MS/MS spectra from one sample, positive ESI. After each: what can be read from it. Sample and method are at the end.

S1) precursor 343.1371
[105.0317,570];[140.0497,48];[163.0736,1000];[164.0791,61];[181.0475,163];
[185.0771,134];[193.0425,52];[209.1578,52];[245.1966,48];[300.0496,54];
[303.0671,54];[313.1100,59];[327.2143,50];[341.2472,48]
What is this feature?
Best ion formula, uncertain: C16H23O8+. This ion alone may not settle the call. Estimated probability 0.51. Observed at 2.2 min.
Assigned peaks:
  181.0475 = C9H9O4+
  163.0736 = C10H11O2+
  105.0317 = C7H5O+

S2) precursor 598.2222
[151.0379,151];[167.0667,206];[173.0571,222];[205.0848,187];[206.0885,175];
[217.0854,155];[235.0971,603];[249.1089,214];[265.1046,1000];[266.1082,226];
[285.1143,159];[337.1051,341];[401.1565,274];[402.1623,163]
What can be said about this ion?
Best ion formula, uncertain: C28H37O14+. The selected precursor is its M+1 isotope peak. Estimated probability 0.51. Observed at 2.8 min.

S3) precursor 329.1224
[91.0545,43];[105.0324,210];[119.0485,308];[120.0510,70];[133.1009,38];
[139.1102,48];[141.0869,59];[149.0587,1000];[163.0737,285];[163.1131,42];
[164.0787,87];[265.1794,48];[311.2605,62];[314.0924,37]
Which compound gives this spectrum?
Best ion formula, uncertain: C16H17N4O4+. A better scan would help confirm this. Estimated probability 0.77. Observed at 5.7 min.
Assigned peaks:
  163.0737 = C10H11O2+
  149.0587 = C9H9O2+
  119.0485 = C8H7O+
  105.0324 = C7H5O+
  91.0545 = C7H7+

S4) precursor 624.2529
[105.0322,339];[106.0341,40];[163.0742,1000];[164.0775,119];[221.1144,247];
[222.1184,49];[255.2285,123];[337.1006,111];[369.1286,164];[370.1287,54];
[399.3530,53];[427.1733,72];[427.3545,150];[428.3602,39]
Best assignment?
Best ion formula, uncertain: C26H42NO16+. A better scan would help confirm this. Estimated probability 0.77. Observed at 6.9 min.
Assigned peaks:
  427.1733 = C24H27O7+
  370.1287 = C13H24NO11+
  255.2285 = C16H31O2+
  221.1144 = C13H17O3+
  163.0742 = C10H11O2+
  105.0322 = C7H5O+

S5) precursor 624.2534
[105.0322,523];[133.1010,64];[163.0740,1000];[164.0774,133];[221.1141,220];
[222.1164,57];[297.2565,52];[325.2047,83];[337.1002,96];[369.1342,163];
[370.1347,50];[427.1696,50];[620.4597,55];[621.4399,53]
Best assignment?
Best ion formula, uncertain: C26H42NO16+. A better scan would help confirm this. Estimated probability 0.77. Observed at 6.9 min.
Assigned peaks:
  427.1696 = C24H27O7+
  369.1342 = C14H25O11+
  297.2565 = C22H33+
  221.1141 = C13H17O3+
  163.0740 = C10H11O2+
  133.1010 = C10H13+
  105.0322 = C7H5O+

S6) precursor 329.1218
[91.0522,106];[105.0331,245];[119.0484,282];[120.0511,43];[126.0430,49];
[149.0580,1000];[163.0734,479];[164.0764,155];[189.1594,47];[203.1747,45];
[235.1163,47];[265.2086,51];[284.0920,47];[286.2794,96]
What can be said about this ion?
Best ion formula, uncertain: C16H17N4O4+. A better scan would help confirm this. Estimated probability 0.75. Observed at 5.7 min.
Assigned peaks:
  163.0734 = C10H11O2+
  149.0580 = C9H9O2+
  119.0484 = C8H7O+
  105.0331 = C7H5O+
  91.0522 = C7H7+

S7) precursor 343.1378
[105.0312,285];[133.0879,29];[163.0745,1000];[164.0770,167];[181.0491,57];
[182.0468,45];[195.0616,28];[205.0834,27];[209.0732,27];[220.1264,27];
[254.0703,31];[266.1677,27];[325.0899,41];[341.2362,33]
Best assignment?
Best ion formula, uncertain: C16H23O8+. This ion alone may not settle the call. Estimated probability 0.69. Observed at 2.3 min.
Assigned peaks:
  181.0491 = C9H9O4+
  163.0745 = C10H11O2+
  105.0312 = C7H5O+

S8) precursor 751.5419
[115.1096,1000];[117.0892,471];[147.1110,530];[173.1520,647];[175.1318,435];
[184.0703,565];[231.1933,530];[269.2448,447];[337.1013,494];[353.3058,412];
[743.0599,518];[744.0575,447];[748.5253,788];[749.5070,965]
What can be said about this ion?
A weak lead: SM 37:6;O3, C42H75N2O7P, [M+H]+. Estimated probability 0.58. Observed at 8.2 min.
Assigned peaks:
  269.2448 = C17H33O2+
  231.1933 = C13H27O3+
  184.0703 = C5H15NO4P+
  175.1318 = C9H19O3+
  173.1520 = C10H21O2+
  147.1110 = C6H15N2O2+
  117.0892 = C6H13O2+
  115.1096 = C7H15O+

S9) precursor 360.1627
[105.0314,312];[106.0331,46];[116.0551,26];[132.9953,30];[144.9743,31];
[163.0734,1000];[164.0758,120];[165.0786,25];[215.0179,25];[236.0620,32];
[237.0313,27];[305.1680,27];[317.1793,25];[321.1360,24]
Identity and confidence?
Best ion formula, uncertain: C16H26NO8+. A better scan would help confirm this. Estimated probability 0.73. Observed at 1.4 min.
Assigned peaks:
  163.0734 = C10H11O2+
  105.0314 = C7H5O+

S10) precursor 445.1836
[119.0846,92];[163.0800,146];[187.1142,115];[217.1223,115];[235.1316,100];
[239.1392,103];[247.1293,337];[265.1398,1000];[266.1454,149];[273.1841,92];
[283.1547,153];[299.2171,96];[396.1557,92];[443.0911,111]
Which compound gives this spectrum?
Best ion formula, uncertain: C22H30NaO8+. Estimated probability 0.60. Observed at 2.4 min.
Assigned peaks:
  283.1547 = C15H23O5+
  217.1223 = C14H17O2+
  119.0846 = C9H11+

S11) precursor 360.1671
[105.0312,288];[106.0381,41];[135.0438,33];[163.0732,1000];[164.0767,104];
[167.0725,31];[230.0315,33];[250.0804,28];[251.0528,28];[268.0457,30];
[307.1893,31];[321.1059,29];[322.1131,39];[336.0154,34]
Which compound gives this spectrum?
C16H26NO8+; most likely C16H22O8 as [M+NH4]+. No structure assigned. A better scan would help confirm this. Estimated probability 0.74. Observed at 1.9 min.
Assigned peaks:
  163.0732 = C10H11O2+
  105.0312 = C7H5O+

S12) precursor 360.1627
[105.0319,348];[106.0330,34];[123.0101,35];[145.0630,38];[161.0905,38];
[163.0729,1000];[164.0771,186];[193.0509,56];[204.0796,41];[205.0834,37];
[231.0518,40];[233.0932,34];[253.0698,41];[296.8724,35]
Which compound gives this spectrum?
Best ion formula, uncertain: C16H26NO8+. A better scan would help confirm this. Estimated probability 0.68. Observed at 2.5 min.
Assigned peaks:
  163.0729 = C10H11O2+
  105.0319 = C7H5O+

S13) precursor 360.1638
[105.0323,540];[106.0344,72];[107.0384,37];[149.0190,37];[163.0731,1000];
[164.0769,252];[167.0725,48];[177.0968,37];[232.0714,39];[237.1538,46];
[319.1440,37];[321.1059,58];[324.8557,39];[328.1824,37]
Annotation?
C16H26NO8+; most likely C16H22O8 as [M+NH4]+. No structure assigned. A better scan would help confirm this. Estimated probability 0.72. Observed at 1.7 min.
Assigned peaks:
  163.0731 = C10H11O2+
  105.0323 = C7H5O+

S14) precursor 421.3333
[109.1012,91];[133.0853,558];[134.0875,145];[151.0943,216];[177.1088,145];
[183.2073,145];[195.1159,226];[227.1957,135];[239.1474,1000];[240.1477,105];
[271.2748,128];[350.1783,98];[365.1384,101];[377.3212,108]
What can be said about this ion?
Best ion formula, uncertain: C26H45O4+. Some main peaks are unassigned, so the spectrum may be mixed. Observed at 6.9 min.

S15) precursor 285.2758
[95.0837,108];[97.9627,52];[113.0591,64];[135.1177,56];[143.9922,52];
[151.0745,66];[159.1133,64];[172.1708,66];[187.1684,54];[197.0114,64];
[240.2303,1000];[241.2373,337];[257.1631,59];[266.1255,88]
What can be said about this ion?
Best ion formula, uncertain: C18H37O2+. A better scan would help confirm this. Observed at 4.5 min.

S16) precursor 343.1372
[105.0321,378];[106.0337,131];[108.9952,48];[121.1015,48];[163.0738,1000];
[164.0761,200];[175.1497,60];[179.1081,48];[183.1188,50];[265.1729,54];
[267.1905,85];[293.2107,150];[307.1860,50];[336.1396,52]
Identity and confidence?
Best ion formula, uncertain: C16H23O8+. This ion alone may not settle the call. Estimated probability 0.66. Observed at 4.4 min.
Assigned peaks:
  163.0738 = C10H11O2+
  121.1015 = C9H13+
  105.0321 = C7H5O+

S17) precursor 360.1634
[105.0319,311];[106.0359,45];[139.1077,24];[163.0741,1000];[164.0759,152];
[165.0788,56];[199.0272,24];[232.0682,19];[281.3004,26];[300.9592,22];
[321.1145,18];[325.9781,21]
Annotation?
Best ion formula, uncertain: C16H26NO8+. A better scan would help confirm this. Estimated probability 0.72. Observed at 0.9 min.
Assigned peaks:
  163.0741 = C10H11O2+
  105.0319 = C7H5O+

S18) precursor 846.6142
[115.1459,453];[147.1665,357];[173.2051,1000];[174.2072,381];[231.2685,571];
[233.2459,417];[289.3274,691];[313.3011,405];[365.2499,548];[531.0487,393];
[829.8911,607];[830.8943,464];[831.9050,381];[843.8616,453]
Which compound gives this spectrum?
Best ion formula, uncertain: C46H89NO10P+. A better scan would help confirm this. Observed at 7.7 min.

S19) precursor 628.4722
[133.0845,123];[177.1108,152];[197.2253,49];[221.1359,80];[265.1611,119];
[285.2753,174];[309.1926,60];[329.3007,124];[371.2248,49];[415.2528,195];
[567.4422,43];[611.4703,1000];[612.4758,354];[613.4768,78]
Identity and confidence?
Tentatively Squalamine, CC(C)C(CCC(C)C1CCC2C3C(O)CC4CC(NCCCNCCCCN)CCC4(C)C3CCC12C)OS(=O)(=O)O or a related isomer (C34H65N3O5S, [M+H]+). Estimated probability 0.50. Observed at 7.3 min.
Assigned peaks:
  415.2528 = C22H39O5S+
  371.2248 = C20H35O4S+
  329.3007 = C20H41O3+
  309.1926 = C20H25N2O+
  285.2753 = C18H37O2+
  265.1611 = C16H25OS+
  197.2253 = C14H29+
Possible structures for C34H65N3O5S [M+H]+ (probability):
  Squalamine, CC(C)C(CCC(C)C1CCC2C3C(O)CC4CC(NCCCNCCCCN)CCC4(C)C3CCC12C)OS(=O)(=O)O, p=37%
  none of these, p=63%

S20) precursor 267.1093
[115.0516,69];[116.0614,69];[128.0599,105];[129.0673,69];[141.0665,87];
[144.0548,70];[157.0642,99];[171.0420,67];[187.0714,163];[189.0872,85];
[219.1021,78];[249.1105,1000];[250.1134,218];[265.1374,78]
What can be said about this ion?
Best ion formula, uncertain: C14H16N2NaO2+. This ion alone may not settle the call. Some main peaks are unassigned, so the spectrum may be mixed. Observed at 2.7 min.

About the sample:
Organism or sample type: Homo sapiens
Mass spectrometer: maXis
Study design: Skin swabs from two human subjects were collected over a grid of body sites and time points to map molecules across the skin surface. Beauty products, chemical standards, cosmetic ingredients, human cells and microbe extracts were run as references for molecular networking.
Material: skin swab
Study: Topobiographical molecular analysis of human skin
